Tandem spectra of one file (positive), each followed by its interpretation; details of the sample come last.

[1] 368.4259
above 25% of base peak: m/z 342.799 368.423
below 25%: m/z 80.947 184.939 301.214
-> Ion formula probably C25H54N+. Retention time: 470 s.

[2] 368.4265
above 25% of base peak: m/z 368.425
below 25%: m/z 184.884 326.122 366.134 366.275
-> Ion formula probably C25H54N+. Retention time: 474 s.

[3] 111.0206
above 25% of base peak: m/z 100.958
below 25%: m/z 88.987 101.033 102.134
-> C2H8O3P+; most likely C2H7O3P as [M+H]+. No structure assigned. Retention time: 484 s.

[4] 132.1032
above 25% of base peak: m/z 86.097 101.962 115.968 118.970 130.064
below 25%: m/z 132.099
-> Ion formula probably C6H14NO2+. Some main peaks are unassigned, so the spectrum may be mixed. Retention time: 497 s.

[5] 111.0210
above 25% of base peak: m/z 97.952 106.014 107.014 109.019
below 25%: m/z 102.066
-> Ion formula probably C2H8O3P+. Some main peaks are unassigned, so the spectrum may be mixed. Retention time: 503 s.

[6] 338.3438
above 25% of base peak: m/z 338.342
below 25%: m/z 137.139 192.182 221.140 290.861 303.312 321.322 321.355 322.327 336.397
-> Ion formula probably C22H44NO+. A better scan would help confirm this. Retention time: 505 s.

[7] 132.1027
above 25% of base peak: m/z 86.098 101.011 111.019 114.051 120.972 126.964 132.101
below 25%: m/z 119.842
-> C6H14NO2+; most likely C6H13NO2 as [M+H]+. No structure assigned. Some main peaks are unassigned, so the spectrum may be mixed. Retention time: 505 s.

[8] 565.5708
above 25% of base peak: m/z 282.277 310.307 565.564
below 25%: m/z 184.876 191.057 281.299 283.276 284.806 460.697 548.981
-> Likely N-[2-(hexadecanoylamino)ethyl]octadecanamide, CCCCCCCCCCCCCCCCCC(=O)NCCNC(=O)CCCCCCCCCCCCCCC or a close isomer (C36H72N2O2, [M+H]+). A better scan would help confirm this. Retention time: 512 s.
Peak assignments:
565.564 = C36H73N2O2+ precursor
310.307 = C20H40NO+
283.276 = C17H35N2O+
282.277 = C18H36NO+
281.299 = C18H37N2+
Ranked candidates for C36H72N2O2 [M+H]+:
N-[2-(hexadecanoylamino)ethyl]octadecanamide, CCCCCCCCCCCCCCCCCC(=O)NCCNC(=O)CCCCCCCCCCCCCCC 72%
none of these 28%

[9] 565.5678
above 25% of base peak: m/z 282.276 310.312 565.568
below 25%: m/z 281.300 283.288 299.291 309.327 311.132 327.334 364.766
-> Ion formula C36H73N2O2+; adduct and structure open. A better scan would help confirm this. Retention time: 513 s.

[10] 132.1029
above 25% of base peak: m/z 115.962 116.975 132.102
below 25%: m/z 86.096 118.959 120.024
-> Ion formula probably C6H14NO2+. Retention time: 515 s.

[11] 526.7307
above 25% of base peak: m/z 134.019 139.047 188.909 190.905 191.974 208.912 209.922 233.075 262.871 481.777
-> Reads as inorganic or metal-containing ion. A better scan would help confirm this. Retention time: 523 s.

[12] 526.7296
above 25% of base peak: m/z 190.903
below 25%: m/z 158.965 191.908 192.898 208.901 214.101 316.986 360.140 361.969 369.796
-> Reads as inorganic or metal-containing ion. A better scan would help confirm this. Retention time: 528 s.

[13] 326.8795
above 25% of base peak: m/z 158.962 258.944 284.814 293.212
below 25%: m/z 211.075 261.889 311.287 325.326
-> Reads as inorganic or metal-containing ion. A better scan would help confirm this. Retention time: 528 s.

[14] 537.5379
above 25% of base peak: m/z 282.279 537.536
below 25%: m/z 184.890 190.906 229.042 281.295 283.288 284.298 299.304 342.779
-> Tentatively N-[2-(hexadecanoylamino)ethyl]hexadecanamide, CCCCCCCCCCCCCCCC(=O)NCCNC(=O)CCCCCCCCCCCCCCC or a related isomer (C34H68N2O2, [M+H]+). Retention time: 530 s.
Peak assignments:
537.536 = C34H69N2O2+ precursor
299.304 = C18H39N2O+
284.298 = C18H38NO+
282.279 = C18H36NO+
281.295 = C18H37N2+
Ranked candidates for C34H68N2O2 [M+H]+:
N-[2-(hexadecanoylamino)ethyl]hexadecanamide, CCCCCCCCCCCCCCCC(=O)NCCNC(=O)CCCCCCCCCCCCCCC 67%
none of these 33%

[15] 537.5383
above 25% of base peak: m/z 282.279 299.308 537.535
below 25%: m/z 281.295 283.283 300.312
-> Tentatively N-[2-(hexadecanoylamino)ethyl]hexadecanamide, CCCCCCCCCCCCCCCC(=O)NCCNC(=O)CCCCCCCCCCCCCCC or a related isomer (C34H68N2O2, [M+H]+). Likely class: Fatty Acyls. Retention time: 533 s.
Peak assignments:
537.535 = C34H69N2O2+ precursor
299.308 = C18H39N2O+
282.279 = C18H36NO+
281.295 = C18H37N2+
Ranked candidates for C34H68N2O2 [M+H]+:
N-[2-(hexadecanoylamino)ethyl]hexadecanamide, CCCCCCCCCCCCCCCC(=O)NCCNC(=O)CCCCCCCCCCCCCCC 68%
none of these 32%

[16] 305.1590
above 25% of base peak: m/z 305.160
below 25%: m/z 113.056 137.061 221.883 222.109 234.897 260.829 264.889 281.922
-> Ion formula probably C12H26NaO7+. Another ion of the same compound would help confirm this. Retention time: 537 s.

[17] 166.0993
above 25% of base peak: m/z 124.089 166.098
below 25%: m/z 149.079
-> Ion formula probably C8H12N3O+. A better scan would help confirm this. Retention time: 540 s.

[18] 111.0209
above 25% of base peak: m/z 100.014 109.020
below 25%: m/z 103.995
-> Ion formula probably C2H8O3P+. Retention time: 541 s.

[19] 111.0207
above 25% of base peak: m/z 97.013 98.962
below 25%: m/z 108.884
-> C2H8O3P+; most likely C2H7O3P as [M+H]+. No structure assigned. Retention time: 544 s.

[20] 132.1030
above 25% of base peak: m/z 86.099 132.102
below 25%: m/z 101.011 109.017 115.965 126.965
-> Ion formula probably C6H14NO2+. Retention time: 549 s.

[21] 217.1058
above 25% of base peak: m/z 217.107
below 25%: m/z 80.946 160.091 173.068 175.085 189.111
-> Reads as inorganic or metal-containing ion. A better scan would help confirm this. Retention time: 553 s.

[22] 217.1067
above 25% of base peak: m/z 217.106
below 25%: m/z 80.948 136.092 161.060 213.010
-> Reads as inorganic or metal-containing ion. A better scan would help confirm this. Retention time: 555 s.

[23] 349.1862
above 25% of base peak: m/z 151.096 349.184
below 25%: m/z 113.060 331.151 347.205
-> Tentatively OC(CCCN1CCN(c2ncc(F)cn2)CC1)c1ccc(F)cc1 or a related isomer (C18H22F2N4O, [M+H]+). A better scan would help confirm this. Retention time: 559 s.
Peak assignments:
349.184 = C18H23F2N4O+ precursor
151.096 = C7H11N4+
Ranked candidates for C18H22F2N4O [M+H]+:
OC(CCCN1CCN(c2ncc(F)cn2)CC1)c1ccc(F)cc1 34%
none of these 66%

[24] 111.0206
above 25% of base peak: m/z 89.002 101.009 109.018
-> C2H8O3P+; most likely C2H7O3P as [M+H]+. No structure assigned. Retention time: 561 s.

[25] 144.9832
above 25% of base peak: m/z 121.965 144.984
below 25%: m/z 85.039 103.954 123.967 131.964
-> Ion formula probably C5H2N2NaS+. A better scan would help confirm this. Some main peaks are unassigned, so the spectrum may be mixed. Retention time: 563 s.

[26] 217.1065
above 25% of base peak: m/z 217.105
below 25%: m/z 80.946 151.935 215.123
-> Reads as inorganic or metal-containing ion. A better scan would help confirm this. Retention time: 563 s.

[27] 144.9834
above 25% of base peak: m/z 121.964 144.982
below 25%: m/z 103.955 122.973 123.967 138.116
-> Ion formula probably C5H2N2NaS+. A better scan would help confirm this. Retention time: 564 s.

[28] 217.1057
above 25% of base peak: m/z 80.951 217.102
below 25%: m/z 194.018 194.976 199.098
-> Reads as inorganic or metal-containing ion. A better scan would help confirm this. Retention time: 567 s.

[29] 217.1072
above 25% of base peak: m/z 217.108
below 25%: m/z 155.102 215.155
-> Reads as inorganic or metal-containing ion. A better scan would help confirm this. Retention time: 568 s.

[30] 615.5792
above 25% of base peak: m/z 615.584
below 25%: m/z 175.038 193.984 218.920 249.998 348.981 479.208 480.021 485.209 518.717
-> Ion formula probably C38H76N2NaO2+. Another ion of the same compound would help confirm this. Retention time: 571 s.

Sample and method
Organism: Homo sapiens
Instrument: maXis
Run details: extract: ethanol-water 1:1; clinical group: healthy; material: facial skin swab; method: C18 reverse phase, ESI positive, maXis
Study: Shiseido skin samples
